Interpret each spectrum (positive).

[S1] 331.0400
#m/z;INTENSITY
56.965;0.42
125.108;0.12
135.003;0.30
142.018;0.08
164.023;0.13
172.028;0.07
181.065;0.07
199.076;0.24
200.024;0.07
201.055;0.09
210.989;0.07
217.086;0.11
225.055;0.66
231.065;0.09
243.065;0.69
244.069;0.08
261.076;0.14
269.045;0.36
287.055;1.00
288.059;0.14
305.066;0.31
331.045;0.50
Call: Reads as calcium adduct ion (CaC11H17NO6S+). Estimated probability 0.60. Retention 22 s.

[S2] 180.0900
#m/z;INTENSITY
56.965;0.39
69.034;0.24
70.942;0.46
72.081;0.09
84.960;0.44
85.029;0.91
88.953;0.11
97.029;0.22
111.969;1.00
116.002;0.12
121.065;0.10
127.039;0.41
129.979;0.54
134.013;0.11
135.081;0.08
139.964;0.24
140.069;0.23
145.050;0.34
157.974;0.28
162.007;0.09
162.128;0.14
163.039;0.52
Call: Small ions: 135.081 C9H11O+, 121.065 C8H9O+, 72.081 C4H10N+. Retention 77 s.

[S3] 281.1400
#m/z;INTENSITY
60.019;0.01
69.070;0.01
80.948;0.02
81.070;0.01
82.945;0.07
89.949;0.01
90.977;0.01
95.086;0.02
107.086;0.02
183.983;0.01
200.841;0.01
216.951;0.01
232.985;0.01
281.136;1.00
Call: Small ions: 107.086 C8H11+, 95.086 C7H11+, 81.070 C6H9+, 69.070 C5H9+. Retention 213 s.

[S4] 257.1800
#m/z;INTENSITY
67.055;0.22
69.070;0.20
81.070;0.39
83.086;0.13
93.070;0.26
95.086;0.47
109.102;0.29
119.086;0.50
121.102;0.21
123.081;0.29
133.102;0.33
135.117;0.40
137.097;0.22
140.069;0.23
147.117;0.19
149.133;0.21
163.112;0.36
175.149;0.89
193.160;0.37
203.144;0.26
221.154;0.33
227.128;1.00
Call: Small ions: 149.133 C11H17+, 135.117 C10H15+, 121.102 C9H13+, 109.102 C8H13+, 95.086 C7H11+, 93.070 C7H9+, 83.086 C6H11+, 81.070 C6H9+, 69.070 C5H9+, 67.055 C5H7+. Retention 253 s.

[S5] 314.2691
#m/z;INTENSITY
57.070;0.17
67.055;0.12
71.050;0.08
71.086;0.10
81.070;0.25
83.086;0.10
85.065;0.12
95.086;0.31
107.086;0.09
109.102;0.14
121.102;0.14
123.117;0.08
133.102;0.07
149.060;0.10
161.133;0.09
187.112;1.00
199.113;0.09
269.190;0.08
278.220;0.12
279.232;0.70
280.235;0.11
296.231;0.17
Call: Ion C18H36NO3+, likely [M+NH4]+ of C18H32O3; structure open. Estimated probability 0.93. Retention 305 s.
Annotated peaks: m/z 57.070 C4H9+ | m/z 67.055 C5H7+ | m/z 71.050 C4H7O+ | m/z 71.086 C5H11+ | m/z 81.070 C6H9+ | m/z 83.086 C6H11+ | m/z 85.065 C5H9O+ | m/z 95.086 C7H11+ | m/z 107.086 C8H11+ | m/z 109.102 C8H13+ | m/z 121.102 C9H13+ | m/z 123.117 C9H15+ | m/z 133.102 C10H13+ | m/z 161.133 C12H17+ | m/z 279.232 C18H31O2+ (loss of H2O + NH3)

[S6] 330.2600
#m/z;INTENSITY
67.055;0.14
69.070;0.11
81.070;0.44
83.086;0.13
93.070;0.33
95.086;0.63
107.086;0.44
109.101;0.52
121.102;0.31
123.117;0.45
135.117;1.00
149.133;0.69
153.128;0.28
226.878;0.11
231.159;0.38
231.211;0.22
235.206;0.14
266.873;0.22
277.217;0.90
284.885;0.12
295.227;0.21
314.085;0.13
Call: Small ions: 123.117 C9H15+, 121.102 C9H13+, 109.101 C8H13+, 107.086 C8H11+, 95.086 C7H11+, 93.070 C7H9+, 83.086 C6H11+, 81.070 C6H9+, 69.070 C5H9+, 67.055 C5H7+. Retention 286 s.

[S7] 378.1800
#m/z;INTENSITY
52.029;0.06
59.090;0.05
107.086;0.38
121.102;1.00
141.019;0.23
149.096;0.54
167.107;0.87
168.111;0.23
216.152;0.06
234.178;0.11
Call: Small ions: 149.096 C10H13O+, 141.019 C6H5O4+, 121.102 C9H13+, 107.086 C8H11+. Retention 104 s.

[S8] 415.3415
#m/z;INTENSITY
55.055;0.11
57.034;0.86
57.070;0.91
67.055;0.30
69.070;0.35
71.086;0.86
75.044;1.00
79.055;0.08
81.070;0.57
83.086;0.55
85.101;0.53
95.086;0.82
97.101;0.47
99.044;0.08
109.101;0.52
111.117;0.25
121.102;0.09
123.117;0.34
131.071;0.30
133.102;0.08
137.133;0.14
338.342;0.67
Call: Ion C24H47O5+, likely [M+H]+ of C24H46O5; structure open. Class: Glycerolipids. Estimated probability 0.79. Retention 347 s.
Annotated peaks: m/z 55.055 C4H7+ | m/z 57.034 C3H5O+ | m/z 57.070 C4H9+ | m/z 67.055 C5H7+ | m/z 69.070 C5H9+ | m/z 71.086 C5H11+ | m/z 75.044 C3H7O2+ | m/z 79.055 C6H7+ | m/z 81.070 C6H9+ | m/z 83.086 C6H11+ | m/z 85.101 C6H13+ | m/z 95.086 C7H11+ | m/z 97.101 C7H13+ | m/z 99.044 C5H7O2+ | m/z 109.101 C8H13+ | m/z 111.117 C8H15+ | m/z 121.102 C9H13+ | m/z 123.117 C9H15+ | m/z 131.071 C6H11O3+ | m/z 133.102 C10H13+ | m/z 137.133 C10H17+
Possible structures for C24H48O6 [M+H-H2O]+ (probability): 3-(2,3-Dihydroxypropoxy)-2-hydroxypropyl stearate, CCCCCCCCCCCCCCCCCC(=O)OCC(O)COCC(O)CO: 11% | [2-(2,3-dihydroxypropoxy)-3-hydroxypropyl] octadecanoate, CCCCCCCCCCCCCCCCCC(=O)OCC(CO)OCC(O)CO: 3% | not listed: 86%

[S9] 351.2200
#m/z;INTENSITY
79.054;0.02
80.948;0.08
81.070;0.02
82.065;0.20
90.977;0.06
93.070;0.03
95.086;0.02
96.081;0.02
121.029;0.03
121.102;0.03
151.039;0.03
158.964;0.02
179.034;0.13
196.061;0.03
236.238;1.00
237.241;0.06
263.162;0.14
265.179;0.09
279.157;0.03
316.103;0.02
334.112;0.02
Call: Small ions: 82.065 C5H8N+. Ranked ion formulas (unconfirmed): C20H32ClN2O+, score 0.15. Retention 257 s.

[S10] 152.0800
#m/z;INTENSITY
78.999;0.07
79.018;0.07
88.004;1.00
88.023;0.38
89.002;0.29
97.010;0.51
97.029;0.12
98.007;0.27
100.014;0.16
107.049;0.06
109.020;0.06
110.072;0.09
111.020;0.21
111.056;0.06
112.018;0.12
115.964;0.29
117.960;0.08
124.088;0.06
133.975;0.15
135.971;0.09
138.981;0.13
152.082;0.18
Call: Small ions: 110.072 C5H8N3+. Retention 253 s.

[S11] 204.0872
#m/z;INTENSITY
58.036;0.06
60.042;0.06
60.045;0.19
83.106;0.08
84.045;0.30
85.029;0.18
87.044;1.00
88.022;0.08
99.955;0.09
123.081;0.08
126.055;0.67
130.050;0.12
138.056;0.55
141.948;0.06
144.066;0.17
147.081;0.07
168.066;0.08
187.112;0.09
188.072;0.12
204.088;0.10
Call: [M+H-H2O]+ of C8H15NO6; a weak lead is N-acetylglucosamine, CC(=O)NC1C(O)OC(CO)C(O)C1O or something close to it. Class: Organooxygen compounds. Estimated probability 0.63. Retention 230 s.
Annotated peaks: m/z 60.045 C2H6NO+ | m/z 84.045 C4H6NO+ | m/z 85.029 C4H5O2+ | m/z 87.044 C4H7O2+ | m/z 126.055 C6H8NO2+ (loss of C2H6O3) | m/z 130.050 C5H8NO3+ (loss of C3H6O2) | m/z 138.056 C7H8NO2+ (loss of CH6O3) | m/z 144.066 C6H10NO3+ (loss of C2H4O2) | m/z 168.066 C8H10NO3+ (loss of 2 H2O) | m/z 204.088 precursor
Possible structures for C8H15NO6 [M+H-H2O]+ (probability): N-acetylglucosamine, CC(=O)NC1C(O)OC(CO)C(O)C1O: 42% | N-Acetyl-D-Mannosamine, CC(=O)NC(C=O)C(O)C(O)C(O)CO: 9% | CC(=O)NC(O)C1OC(CO)C(O)C1O: 5% | not listed: 44%

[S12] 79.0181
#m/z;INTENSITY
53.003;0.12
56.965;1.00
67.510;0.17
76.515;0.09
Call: Composition C5H3O+; not identified further. This ion alone may not settle the call. Much of the strong signal is not assigned to this ion. Retention 14 s.

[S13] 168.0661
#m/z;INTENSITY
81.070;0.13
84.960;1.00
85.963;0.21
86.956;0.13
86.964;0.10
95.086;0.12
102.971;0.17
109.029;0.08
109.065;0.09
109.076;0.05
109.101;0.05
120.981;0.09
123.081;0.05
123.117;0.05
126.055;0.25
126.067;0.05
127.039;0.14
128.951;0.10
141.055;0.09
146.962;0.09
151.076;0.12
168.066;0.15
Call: Best ion formula, uncertain: C8H10NO3+. Much of the strong signal is not assigned to this ion. Retention 234 s.

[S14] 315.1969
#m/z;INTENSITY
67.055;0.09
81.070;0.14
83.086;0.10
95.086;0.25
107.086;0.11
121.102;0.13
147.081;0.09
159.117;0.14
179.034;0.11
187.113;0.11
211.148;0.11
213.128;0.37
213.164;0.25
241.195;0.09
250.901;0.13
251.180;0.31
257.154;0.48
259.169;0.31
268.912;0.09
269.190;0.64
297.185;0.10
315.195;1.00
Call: Best ion formula, uncertain: C20H27O3+. Estimated probability 0.79. Retention 261 s.
Annotated peaks: m/z 67.055 C5H7+ | m/z 81.070 C6H9+ | m/z 83.086 C6H11+ | m/z 95.086 C7H11+ | m/z 107.086 C8H11+ | m/z 121.102 C9H13+ | m/z 147.081 C10H11O+ | m/z 159.117 C12H15+ | m/z 187.113 C13H15O+ | m/z 211.148 C16H19+ | m/z 213.128 C15H17O+ | m/z 213.164 C16H21+ | m/z 241.195 C18H25+ (loss of C2H2O3) | m/z 251.180 C19H23+ (loss of CH2O2 + H2O) | m/z 257.154 C17H21O2+ (loss of C3H6O) | m/z 259.169 C17H23O2+ (loss of C3H4O) | m/z 269.190 C19H25O+ (loss of CH2O2) | m/z 297.185 C20H25O2+ (loss of H2O) | m/z 315.195 precursor

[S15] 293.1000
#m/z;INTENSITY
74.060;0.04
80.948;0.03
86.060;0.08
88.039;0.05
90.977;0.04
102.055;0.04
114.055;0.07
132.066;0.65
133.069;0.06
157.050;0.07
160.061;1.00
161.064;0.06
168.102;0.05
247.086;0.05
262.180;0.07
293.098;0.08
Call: Small ions: 157.050 C7H9O4+, 132.066 C5H10NO3+, 114.055 C5H8NO2+, 88.039 C3H6NO2+, 86.060 C4H8NO+. Retention 203 s.

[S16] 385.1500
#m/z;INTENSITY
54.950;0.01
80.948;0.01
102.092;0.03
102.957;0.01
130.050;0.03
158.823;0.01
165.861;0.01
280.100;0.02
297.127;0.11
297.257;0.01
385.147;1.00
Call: Small ions: 130.050 C5H8NO3+, 102.092 C5H12NO+. Retention 133 s.

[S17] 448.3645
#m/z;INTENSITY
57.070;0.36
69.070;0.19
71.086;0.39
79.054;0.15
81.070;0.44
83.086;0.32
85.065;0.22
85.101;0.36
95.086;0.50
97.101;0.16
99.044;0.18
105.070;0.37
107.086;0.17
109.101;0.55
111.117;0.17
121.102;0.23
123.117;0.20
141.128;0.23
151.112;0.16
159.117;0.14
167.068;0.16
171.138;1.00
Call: Ranked ion formulas (unconfirmed): C24H50NO6+, score 0.61. If right, neutral C24H46O6, [M+NH4]+. Under C24H50NO6+: fragments: 171.138 C10H19O2+, 159.117 C12H15+, 151.112 C10H15O+, 141.128 C9H17O+, 123.117 C9H15+, 121.102 C9H13+, 111.117 C8H15+, 109.101 C8H13+, 107.086 C8H11+, 105.070 C8H9+, 99.044 C5H7O2+, 97.101 C7H13+, 95.086 C7H11+, 85.101 C6H13+, 85.065 C5H9O+, 83.086 C6H11+, 81.070 C6H9+, 79.054 C6H7+, 71.086 C5H11+, 69.070 C5H9+, 57.070 C4H9+. Retention 341 s.

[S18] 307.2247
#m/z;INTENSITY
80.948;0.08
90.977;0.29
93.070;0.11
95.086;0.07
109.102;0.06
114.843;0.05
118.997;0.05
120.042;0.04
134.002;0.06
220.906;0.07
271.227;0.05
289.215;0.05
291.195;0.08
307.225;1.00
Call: Mass differences fit H2O to 289.215. Small ions: 109.102 C8H13+, 95.086 C7H11+, 93.070 C7H9+. Retention 286 s.

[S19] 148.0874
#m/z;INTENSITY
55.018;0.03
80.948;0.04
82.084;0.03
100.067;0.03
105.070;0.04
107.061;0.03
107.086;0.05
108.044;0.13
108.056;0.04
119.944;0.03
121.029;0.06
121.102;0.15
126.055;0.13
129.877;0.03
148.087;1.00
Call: Small ions: 108.056 C5H6N3+, 107.086 C8H11+, 107.061 C6H7N2+, 105.070 C8H9+. Retention 276 s.

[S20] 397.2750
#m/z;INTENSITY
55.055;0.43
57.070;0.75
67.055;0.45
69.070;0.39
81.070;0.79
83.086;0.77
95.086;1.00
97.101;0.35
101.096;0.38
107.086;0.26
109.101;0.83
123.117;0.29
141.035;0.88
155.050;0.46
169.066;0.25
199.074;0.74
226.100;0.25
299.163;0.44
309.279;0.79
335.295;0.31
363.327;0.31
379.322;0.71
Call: Small ions: 123.117 C9H15+, 109.101 C8H13+, 107.086 C8H11+, 101.096 C6H13O+, 97.101 C7H13+, 95.086 C7H11+, 83.086 C6H11+, 81.070 C6H9+, 69.070 C5H9+, 67.055 C5H7+, 57.070 C4H9+, 55.055 C4H7+. Retention 339 s.

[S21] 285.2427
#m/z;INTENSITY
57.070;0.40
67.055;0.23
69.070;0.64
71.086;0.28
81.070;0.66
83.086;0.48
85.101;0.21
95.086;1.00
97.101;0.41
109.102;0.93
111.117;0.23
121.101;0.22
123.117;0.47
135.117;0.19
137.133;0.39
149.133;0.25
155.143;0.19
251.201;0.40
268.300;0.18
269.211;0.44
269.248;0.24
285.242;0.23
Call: Composition C17H33O3+; not identified further. This scan alone may not settle the call. Estimated probability 0.98. Retention 318 s.
Annotated peaks: m/z 57.070 C4H9+ | m/z 67.055 C5H7+ | m/z 69.070 C5H9+ | m/z 71.086 C5H11+ | m/z 81.070 C6H9+ | m/z 83.086 C6H11+ | m/z 85.101 C6H13+ | m/z 95.086 C7H11+ | m/z 97.101 C7H13+ | m/z 109.102 C8H13+ | m/z 111.117 C8H15+ | m/z 121.101 C9H13+ | m/z 123.117 C9H15+ | m/z 135.117 C10H15+ | m/z 137.133 C10H17+ | m/z 149.133 C11H17+ | m/z 155.143 C10H19O+ | m/z 251.201 C16H27O2+ (loss of CH6O) | m/z 269.211 C16H29O3+ (loss of CH4) | m/z 285.242 precursor

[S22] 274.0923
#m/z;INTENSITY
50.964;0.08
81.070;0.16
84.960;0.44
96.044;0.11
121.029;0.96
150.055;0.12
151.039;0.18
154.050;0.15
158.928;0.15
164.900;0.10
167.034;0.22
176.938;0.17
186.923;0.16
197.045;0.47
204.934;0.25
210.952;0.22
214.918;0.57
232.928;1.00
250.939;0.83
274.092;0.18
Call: Composition C11H16NO7+; not identified further. Much of the strong signal is not assigned to this ion. Retention 69 s.

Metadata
Source: Mus musculus
Instrument: Q Exactive
Time: 10 weeks
Material: blood plasma
Dataset: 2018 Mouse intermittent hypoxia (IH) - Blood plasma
Keywords: intermittent hypoxia, Blood plasma
